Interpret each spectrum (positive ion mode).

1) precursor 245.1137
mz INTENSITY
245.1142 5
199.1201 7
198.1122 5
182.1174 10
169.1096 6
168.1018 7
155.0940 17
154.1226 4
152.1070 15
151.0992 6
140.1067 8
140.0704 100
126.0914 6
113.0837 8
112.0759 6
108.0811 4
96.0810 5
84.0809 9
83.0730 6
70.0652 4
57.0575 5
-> Best ion formula, uncertain: C10H17N2O5+. Estimated probability 0.59. RT 2.6 min.
Peaks: m/z 70.0652 C4H8N+; m/z 84.0809 C5H10N+; m/z 96.0810 C6H10N+; m/z 108.0811 C7H10N+; m/z 112.0759 C6H10NO+; m/z 126.0914 C7H12NO+; m/z 140.0704 C7H10NO2+; m/z 140.1067 C8H14NO+; m/z 152.1070 C9H14NO+; m/z 154.1226 C9H16NO+; m/z 168.1018 C9H14NO2+; m/z 245.1142 C10H17N2O5+ precursor

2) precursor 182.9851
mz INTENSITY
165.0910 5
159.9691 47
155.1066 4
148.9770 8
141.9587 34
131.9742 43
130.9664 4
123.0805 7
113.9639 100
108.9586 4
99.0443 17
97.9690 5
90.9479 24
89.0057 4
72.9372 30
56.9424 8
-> Reads as inorganic or metal-containing ion. Estimated probability 0.80. RT 2.5 min.

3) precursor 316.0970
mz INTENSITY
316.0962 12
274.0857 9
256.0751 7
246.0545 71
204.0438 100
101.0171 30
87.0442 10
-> Tentative formulas, best first: C12H18N3O5S+ (score 0.80, explains 98%). If right, neutral C12H17N3O5S, [M+H]+. If C12H18N3O5S+: fragment formulas: 274.0857 C10H16N3O4S+, 256.0751 C10H14N3O3S+, 246.0545 C8H12N3O4S+, 204.0438 C6H10N3O3S+, 101.0171 C3H5N2S+, 87.0442 C4H7O2+. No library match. RT 2.7 min.

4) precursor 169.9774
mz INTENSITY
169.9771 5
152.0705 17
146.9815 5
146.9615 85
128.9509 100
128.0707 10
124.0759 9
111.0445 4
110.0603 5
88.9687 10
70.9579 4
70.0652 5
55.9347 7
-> Reads as inorganic or metal-containing ion. Estimated probability 0.80. RT 2.8 min.

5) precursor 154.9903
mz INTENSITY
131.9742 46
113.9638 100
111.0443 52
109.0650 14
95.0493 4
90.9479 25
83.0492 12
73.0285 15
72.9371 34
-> Probably not a sample metabolite as such: iron adduct ion, FeC4H7N2O+. Estimated probability 0.89. RT 2.5 min.

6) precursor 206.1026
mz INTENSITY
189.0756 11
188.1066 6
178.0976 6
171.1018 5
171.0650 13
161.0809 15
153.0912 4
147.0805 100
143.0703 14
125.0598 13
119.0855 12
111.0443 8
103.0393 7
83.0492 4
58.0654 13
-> C8H16NO5+; most likely C8H12O5 as [M+NH4]+. No structure assigned. RT 2.8 min.

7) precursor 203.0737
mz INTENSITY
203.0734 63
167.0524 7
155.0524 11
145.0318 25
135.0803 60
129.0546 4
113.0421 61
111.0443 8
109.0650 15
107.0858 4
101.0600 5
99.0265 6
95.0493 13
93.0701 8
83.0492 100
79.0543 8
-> Tentative formulas, best first: C9H15O3S+ (score 0.90, explains 100%). If C9H15O3S+: assigned ions: 167.0524 C9H11OS+, 155.0524 C8H11OS+, 145.0318 C6H9O2S+, 135.0803 C9H11O+, 129.0546 C6H9O3+, 113.0421 C6H9S+, 111.0443 C6H7O2+, 109.0650 C7H9O+, 107.0858 C8H11+, 101.0600 C5H9O2+, 99.0265 C5H7S+, 95.0493 C6H7O+, 93.0701 C7H9+, 83.0492 C5H7O+, 79.0543 C6H7+. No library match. RT 2.6 min.

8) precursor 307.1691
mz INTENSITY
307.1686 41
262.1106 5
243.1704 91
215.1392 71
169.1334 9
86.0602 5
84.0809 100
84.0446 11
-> Tentative formulas, best first: C13H27N2O4S+ (score 0.82, explains 95%). If right, neutral C13H26N2O4S, [M+H]+. If C13H27N2O4S+: main product ions: 262.1106 C11H20NO4S+, 243.1704 C12H23N2O3+, 215.1392 C10H19N2O3+, 169.1334 C9H17N2O+, 86.0602 C4H8NO+, 84.0809 C5H10N+, 84.0446 C4H6NO+. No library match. RT 2.5 min.

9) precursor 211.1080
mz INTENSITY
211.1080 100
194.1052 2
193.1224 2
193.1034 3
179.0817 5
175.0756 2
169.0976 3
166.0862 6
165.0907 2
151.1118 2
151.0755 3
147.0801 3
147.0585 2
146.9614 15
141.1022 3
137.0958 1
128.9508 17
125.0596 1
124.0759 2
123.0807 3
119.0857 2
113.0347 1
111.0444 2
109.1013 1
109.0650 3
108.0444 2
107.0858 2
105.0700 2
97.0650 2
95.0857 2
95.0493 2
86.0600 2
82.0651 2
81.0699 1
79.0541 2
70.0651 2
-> C10H15N2O3+; most likely C10H14N2O3 as [M+H]+. No structure assigned. This scan alone may not settle the call. Estimated probability 0.77. RT 2.7 min.
Peaks: m/z 70.0651 C4H8N+; m/z 79.0541 C6H7+; m/z 81.0699 C6H9+; m/z 82.0651 C5H8N+; m/z 86.0600 C4H8NO+; m/z 95.0493 C6H7O+; m/z 95.0857 C7H11+; m/z 97.0650 C6H9O+; m/z 105.0700 C8H9+; m/z 107.0858 C8H11+; m/z 108.0444 C6H6NO+; m/z 109.0650 C7H9O+; m/z 109.1013 C8H13+; m/z 111.0444 C6H7O2+; m/z 113.0347 C4H5N2O2+; m/z 119.0857 C9H11+; m/z 123.0807 C8H11O+; m/z 124.0759 C7H10NO+; m/z 125.0596 C7H9O2+; m/z 137.0958 C9H13O+; m/z 141.1022 C7H13N2O+; m/z 151.0755 C9H11O2+; m/z 166.0862 C9H12NO2+; m/z 169.0976 C8H13N2O2+; m/z 179.0817 C9H11N2O2+; m/z 211.1080 C10H15N2O3+ precursor

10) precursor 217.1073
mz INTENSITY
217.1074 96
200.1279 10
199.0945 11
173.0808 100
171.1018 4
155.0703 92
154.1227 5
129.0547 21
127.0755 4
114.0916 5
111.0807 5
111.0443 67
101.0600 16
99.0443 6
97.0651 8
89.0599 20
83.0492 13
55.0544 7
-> Tentatively Lactone G (AA-DEG), O=C1CCCCC(=O)OCCOCCO1 or a related isomer (C10H16O5, [M+H]+). Estimated probability 0.61. RT 2.5 min.
Peaks: m/z 55.0544 C4H7+; m/z 83.0492 C5H7O+; m/z 89.0599 C4H9O2+; m/z 97.0651 C6H9O+; m/z 99.0443 C5H7O2+; m/z 101.0600 C5H9O2+; m/z 111.0443 C6H7O2+; m/z 111.0807 C7H11O+; m/z 127.0755 C7H11O2+; m/z 129.0547 C6H9O3+; m/z 155.0703 C8H11O3+; m/z 171.1018 C9H15O3+; m/z 173.0808 C8H13O4+; m/z 217.1074 C10H17O5+ precursor
Candidates for C10H16O5 [M+H]+, with the chance of each: Lactone G (AA-DEG), O=C1CCCCC(=O)OCCOCCO1 0.30; none of these 0.70

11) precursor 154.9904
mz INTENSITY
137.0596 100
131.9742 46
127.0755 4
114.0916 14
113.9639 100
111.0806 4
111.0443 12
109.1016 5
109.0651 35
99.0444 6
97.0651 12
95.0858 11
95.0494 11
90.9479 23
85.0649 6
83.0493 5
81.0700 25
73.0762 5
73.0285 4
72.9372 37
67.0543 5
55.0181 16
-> Probably not a sample metabolite as such: iron adduct ion, FeC4H7N2O+. Estimated probability 0.91. RT 3.0 min.

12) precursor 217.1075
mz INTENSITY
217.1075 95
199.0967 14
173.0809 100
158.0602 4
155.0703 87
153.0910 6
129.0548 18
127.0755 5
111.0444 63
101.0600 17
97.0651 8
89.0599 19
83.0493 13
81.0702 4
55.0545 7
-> Tentatively Lactone G (AA-DEG), O=C1CCCCC(=O)OCCOCCO1 or a related isomer (C10H16O5, [M+H]+). Estimated probability 0.61. RT 3.0 min.
Peaks: m/z 55.0545 C4H7+; m/z 81.0702 C6H9+; m/z 83.0493 C5H7O+; m/z 89.0599 C4H9O2+; m/z 97.0651 C6H9O+; m/z 101.0600 C5H9O2+; m/z 111.0444 C6H7O2+; m/z 127.0755 C7H11O2+; m/z 129.0548 C6H9O3+; m/z 153.0910 C9H13O2+; m/z 155.0703 C8H11O3+; m/z 173.0809 C8H13O4+; m/z 199.0967 C10H15O4+; m/z 217.1075 C10H17O5+ precursor
Candidates for C10H16O5 [M+H]+, with the chance of each: Lactone G (AA-DEG), O=C1CCCCC(=O)OCCOCCO1 0.30; none of these 0.70

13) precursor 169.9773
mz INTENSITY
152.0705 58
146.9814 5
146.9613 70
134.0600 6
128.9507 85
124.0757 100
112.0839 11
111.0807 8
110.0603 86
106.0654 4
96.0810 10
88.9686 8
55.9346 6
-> Probably not a sample metabolite as such: iron adduct ion, FeC4H6N2O2+. Estimated probability 0.73. RT 2.5 min.

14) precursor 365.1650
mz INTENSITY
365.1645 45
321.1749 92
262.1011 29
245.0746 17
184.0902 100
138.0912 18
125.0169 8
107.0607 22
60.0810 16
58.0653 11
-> Precursor loses CO2 to 321.1749. Low-mass fragments fit 138.0912 C8H12NO+, 107.0607 C6H7N2+, 60.0810 C3H10N+, 58.0653 C3H8N+. Tentative formulas, best first: C17H25N4O3S+ (score 0.29, explains 98%). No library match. RT 2.8 min.

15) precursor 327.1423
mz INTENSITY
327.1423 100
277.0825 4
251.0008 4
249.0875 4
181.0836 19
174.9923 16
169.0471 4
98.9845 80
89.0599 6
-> Best ion formula, uncertain: C14H24NaO7+. Estimated probability 0.65. RT 2.9 min.
Peaks: m/z 89.0599 C4H9O2+; m/z 169.0471 C6H10NaO4+; m/z 181.0836 C8H14NaO3+; m/z 327.1423 C14H24NaO7+ precursor

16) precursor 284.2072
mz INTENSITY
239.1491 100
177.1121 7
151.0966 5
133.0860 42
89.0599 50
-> [M+NH4]+ of C12H26O6; best candidate, uncertain: 3,6,9,12,15-Pentaoxaheptadecan-1-ol, CCOCCOCCOCCOCCOCCO. Class: Organooxygen compounds. Estimated probability 0.54. RT 2.5 min.
Peaks: m/z 89.0599 C4H9O2+; m/z 133.0860 C6H13O3+; m/z 151.0966 C6H15O4+; m/z 239.1491 C10H23O6+
Candidates for C12H26O6 [M+NH4]+, with the chance of each: 3,6,9,12,15-Pentaoxaheptadecan-1-ol, CCOCCOCCOCCOCCOCCO 0.54; none of these 0.46

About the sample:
Source given for the study: Cyanobacteria
MS platform: Q Exactive
Study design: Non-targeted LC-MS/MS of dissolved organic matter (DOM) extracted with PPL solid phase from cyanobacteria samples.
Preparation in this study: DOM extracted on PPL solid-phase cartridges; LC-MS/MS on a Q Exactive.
Material: dissolved organic matter PPL extract
Extract: PPL solid phase extraction
Study: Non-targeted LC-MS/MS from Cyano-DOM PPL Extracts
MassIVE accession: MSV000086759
